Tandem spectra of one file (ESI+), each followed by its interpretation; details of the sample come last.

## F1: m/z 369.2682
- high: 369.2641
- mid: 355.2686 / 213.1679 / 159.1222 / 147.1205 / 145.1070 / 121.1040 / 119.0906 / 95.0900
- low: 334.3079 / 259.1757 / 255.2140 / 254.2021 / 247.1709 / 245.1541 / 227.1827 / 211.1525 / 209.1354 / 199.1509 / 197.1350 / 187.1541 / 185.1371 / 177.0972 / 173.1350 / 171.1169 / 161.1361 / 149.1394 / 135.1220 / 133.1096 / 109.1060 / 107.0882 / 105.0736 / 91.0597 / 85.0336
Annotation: Best ion formula, uncertain: C21H37O5+. Another ion of the same compound would help confirm this. Retention time: 332 s.

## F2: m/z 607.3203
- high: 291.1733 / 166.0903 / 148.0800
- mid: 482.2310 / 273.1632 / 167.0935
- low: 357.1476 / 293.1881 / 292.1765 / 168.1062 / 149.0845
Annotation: Ion C33H43N4O7+, likely [M+H]+ of C33H42N4O7; structure open. Some main peaks are unassigned, so the spectrum may be mixed. Retention time: 300 s.

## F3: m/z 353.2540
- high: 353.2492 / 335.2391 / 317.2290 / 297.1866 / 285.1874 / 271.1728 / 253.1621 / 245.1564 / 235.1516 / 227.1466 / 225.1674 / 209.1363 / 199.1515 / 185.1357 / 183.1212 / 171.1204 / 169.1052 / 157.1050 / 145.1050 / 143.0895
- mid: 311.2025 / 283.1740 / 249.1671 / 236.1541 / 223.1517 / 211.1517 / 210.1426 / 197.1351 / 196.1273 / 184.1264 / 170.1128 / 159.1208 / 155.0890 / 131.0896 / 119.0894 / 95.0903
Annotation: Formula candidates: C21H37O2S+ (score 0.53, explains 87%). If right, neutral C21H36O2S, [M+H]+. Under C21H37O2S+: peaks explained: 317.2290 C21H33S+, 285.1874 C16H29O2S+, 283.1740 C16H27O2S+, 271.1728 C15H27O2S+, 253.1621 C15H25OS+, 249.1671 C16H25S+, 245.1564 C13H25O2S+, 235.1516 C15H23S+, 227.1466 C13H23OS+, 225.1674 C14H25S+, 223.1517 C14H23S+, 211.1517 C13H23S+, 209.1363 C13H21S+, 199.1515 C12H23S+, 185.1357 C11H21S+, 183.1212 C11H19S+, 171.1204 C10H19S+, 169.1052 C10H17S+, 159.1208 C9H19S+, 157.1050 C9H17S+, 155.0890 C9H15S+, 145.1050 C8H17S+, 143.0895 C8H15S+, 131.0896 C7H15S+, 119.0894 C6H15S+. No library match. Retention time: 306 s.

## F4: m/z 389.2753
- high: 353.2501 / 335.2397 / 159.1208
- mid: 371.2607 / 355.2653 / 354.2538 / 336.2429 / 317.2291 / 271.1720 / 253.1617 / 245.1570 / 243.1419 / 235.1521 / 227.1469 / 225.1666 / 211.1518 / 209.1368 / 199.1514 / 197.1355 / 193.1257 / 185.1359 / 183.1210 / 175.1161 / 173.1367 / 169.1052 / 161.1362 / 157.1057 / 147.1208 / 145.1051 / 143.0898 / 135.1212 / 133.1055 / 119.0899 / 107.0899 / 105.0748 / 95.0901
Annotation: Formula candidates: C21H41O4S+ (score 0.21, explains 96%). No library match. Retention time: 306 s.

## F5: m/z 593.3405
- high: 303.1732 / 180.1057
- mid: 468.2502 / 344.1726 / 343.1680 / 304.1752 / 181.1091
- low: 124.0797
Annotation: Ion formula C33H45N4O6+; adduct and structure open. Retention time: 334 s.

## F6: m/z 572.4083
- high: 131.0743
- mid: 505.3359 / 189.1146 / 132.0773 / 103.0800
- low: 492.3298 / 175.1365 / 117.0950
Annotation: Best ion formula, uncertain: C27H58NO11+. A better scan would help confirm this. Retention time: 329 s.
Annotated peaks: 505.3359 C26H49O9+ | 189.1146 C9H17O4+

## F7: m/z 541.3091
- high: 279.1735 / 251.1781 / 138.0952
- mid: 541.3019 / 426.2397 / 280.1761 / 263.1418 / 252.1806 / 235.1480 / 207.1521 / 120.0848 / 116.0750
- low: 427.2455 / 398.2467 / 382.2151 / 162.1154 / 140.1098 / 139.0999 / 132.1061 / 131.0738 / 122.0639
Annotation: Ion C29H41N4O6+, likely [M+H]+ of C29H40N4O6; structure open. Retention time: 313 s.
Annotated peaks: 541.3019 C29H41N4O6+ precursor | 426.2397 C24H32N3O4+ | 382.2151 C22H28N3O3+ | 263.1418 C14H19N2O3+ | 251.1781 C14H23N2O2+ | 235.1480 C18H19+ | 207.1521 C12H19N2O+

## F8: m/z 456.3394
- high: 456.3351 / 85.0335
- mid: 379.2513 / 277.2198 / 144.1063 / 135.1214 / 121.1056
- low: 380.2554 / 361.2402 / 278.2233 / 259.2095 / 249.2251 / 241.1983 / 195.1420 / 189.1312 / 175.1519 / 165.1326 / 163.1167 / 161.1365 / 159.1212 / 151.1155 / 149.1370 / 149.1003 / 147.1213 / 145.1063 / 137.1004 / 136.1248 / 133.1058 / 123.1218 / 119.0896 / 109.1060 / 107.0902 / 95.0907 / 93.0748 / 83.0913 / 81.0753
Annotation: Best ion formula, uncertain: C25H46NO6+. Retention time: 337 s.

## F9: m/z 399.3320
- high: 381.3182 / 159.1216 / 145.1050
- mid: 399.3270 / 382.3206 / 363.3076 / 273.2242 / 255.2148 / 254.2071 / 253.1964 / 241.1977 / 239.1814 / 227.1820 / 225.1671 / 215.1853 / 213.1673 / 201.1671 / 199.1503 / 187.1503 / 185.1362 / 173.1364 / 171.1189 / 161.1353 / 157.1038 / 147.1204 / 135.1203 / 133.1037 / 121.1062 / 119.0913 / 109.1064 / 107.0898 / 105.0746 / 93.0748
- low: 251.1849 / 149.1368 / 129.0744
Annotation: Formula candidates: C24H47O2S+ (score 0.09, explains 64%). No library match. Retention time: 297 s.

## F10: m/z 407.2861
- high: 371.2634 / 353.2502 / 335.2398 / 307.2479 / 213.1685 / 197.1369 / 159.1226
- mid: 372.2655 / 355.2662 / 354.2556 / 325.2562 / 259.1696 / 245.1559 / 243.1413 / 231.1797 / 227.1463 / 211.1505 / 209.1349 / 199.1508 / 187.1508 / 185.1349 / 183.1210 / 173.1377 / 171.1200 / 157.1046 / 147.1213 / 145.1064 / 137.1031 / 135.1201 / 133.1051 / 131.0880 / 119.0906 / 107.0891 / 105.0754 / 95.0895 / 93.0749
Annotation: Precursor loses 2 H2O to 371.2634. Formula candidates: C21H43O5S+ (score 0.14, explains 78%). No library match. Retention time: 310 s.

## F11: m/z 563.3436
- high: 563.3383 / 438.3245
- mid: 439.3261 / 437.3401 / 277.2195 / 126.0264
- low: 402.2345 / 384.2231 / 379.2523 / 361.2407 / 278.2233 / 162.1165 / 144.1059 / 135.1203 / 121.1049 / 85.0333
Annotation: Best ion formula, uncertain: C27H51N2O8S+. A better scan would help confirm this. Retention time: 305 s.
Annotated peaks: 402.2345 C20H36NO5S+ | 384.2231 C20H34NO4S+ | 361.2407 C19H37O4S+
Ranked candidates for C27H50N2O8S [M+H]+: C[N+](C)(C)CC(CC(=O)[O-])OC(=O)CCCCCCCC=CCCCCCCCC(=O)NCCS(=O)(=O)O (in silico) 0.10 | not listed 0.90

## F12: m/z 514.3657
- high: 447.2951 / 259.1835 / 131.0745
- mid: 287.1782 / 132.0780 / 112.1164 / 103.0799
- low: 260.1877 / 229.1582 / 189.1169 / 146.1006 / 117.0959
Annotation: Best ion formula, uncertain: C24H52NO10+. A better scan would help confirm this. Retention time: 311 s.
Annotated peaks: 447.2951 C23H43O8+ | 229.1582 C16H21O+

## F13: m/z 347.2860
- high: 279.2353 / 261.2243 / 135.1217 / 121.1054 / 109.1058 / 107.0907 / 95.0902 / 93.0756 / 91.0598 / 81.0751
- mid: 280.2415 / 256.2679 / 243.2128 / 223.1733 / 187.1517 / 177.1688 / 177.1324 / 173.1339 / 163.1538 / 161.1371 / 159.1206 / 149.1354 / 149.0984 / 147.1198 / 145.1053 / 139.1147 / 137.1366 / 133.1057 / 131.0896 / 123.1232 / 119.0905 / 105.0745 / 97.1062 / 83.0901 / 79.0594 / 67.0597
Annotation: No formula scored well. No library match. Retention time: 332 s.

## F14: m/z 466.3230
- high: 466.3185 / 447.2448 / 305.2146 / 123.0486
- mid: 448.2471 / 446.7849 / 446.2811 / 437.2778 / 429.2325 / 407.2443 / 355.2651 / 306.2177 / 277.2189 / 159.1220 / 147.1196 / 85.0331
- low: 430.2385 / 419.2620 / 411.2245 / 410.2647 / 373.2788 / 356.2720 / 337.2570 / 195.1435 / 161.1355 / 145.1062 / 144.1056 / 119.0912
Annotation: Best ion formula, uncertain: C26H44NO6+. A better scan would help confirm this. Some main peaks are unassigned, so the spectrum may be mixed. Retention time: 312 s.

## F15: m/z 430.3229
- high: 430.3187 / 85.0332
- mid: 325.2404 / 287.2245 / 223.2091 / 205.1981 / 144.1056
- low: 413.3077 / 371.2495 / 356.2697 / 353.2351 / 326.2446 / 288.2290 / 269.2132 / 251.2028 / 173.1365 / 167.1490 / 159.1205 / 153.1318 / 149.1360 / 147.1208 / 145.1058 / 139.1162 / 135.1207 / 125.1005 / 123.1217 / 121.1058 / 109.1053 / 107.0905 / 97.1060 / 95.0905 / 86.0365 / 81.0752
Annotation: Ion formula C23H44NO6+; adduct and structure open. Retention time: 322 s.

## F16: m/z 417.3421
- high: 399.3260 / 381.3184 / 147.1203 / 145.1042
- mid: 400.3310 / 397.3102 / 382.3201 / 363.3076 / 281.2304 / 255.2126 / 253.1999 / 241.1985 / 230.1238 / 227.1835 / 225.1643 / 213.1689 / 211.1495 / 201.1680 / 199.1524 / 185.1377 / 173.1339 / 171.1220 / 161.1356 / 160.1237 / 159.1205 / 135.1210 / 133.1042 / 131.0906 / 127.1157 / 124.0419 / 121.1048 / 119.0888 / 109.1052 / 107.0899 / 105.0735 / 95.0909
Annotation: [M+H-2H2O]+ of C27H48O5; probably 5beta-Bufol, CC(CCCC(C)(O)CO)C1CCC2C3C(O)CC4CC(O)CCC4(C)C3CC(O)C12C or a near isomer. Some main peaks are unassigned, so the spectrum may be mixed. Retention time: 297 s.

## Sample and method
Organism: Mus musculus
Instrument: impact
Sample: health: Chagas disease (infected); extract: 50% methanol; latitude and longitude as deposited: 32.84 N, 117.26 W; infection phase: pre; time: day 0 post-infection; material: feces; method: LC-MS C18 positive ESI, maXis Impact; treatment: Trypanosoma cruzi infection (CL+Luc)
